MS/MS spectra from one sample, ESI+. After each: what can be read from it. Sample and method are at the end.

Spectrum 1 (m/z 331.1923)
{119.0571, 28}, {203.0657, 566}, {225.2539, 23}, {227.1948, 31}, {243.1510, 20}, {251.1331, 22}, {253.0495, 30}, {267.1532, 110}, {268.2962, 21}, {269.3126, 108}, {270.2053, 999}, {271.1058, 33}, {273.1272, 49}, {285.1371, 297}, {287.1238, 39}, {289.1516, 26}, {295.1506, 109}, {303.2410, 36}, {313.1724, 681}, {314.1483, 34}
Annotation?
The ion is C20H27O4+. This scan alone may not settle the call. Much of the strong signal is not assigned to this ion. Elutes at 2.4 min.

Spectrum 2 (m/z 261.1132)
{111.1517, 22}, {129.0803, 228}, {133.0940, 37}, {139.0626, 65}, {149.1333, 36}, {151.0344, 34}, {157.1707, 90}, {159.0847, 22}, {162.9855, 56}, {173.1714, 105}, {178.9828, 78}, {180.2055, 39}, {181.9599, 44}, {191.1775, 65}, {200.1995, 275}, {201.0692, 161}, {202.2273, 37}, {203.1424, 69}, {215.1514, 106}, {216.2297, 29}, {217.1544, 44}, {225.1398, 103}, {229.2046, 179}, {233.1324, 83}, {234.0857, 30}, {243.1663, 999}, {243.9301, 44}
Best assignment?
Small ions: 139.0626 C5H7N4O+. Formula: undetermined. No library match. Elutes at 2.6 min.

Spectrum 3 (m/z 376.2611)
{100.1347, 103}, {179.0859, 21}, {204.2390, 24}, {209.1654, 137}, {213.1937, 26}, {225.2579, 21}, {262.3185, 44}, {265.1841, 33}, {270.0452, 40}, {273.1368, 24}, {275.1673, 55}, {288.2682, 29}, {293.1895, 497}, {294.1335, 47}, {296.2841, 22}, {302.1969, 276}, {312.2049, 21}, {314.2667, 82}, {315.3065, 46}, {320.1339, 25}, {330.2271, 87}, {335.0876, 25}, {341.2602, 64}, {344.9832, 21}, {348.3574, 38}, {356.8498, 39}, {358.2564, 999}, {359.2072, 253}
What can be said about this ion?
Tentative composition C21H34N3O3+. Another ion of the same compound would help confirm this. Much of the strong signal is not assigned to this ion. Elutes at 2.9 min.

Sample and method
Source: Homo sapiens
Mass spectrometer: LTQ Orbitrap Velos
Strain: HEK293T
Material: cells
Treatment: viral protein NSP9 plasmid
Time: 48 h
Dataset: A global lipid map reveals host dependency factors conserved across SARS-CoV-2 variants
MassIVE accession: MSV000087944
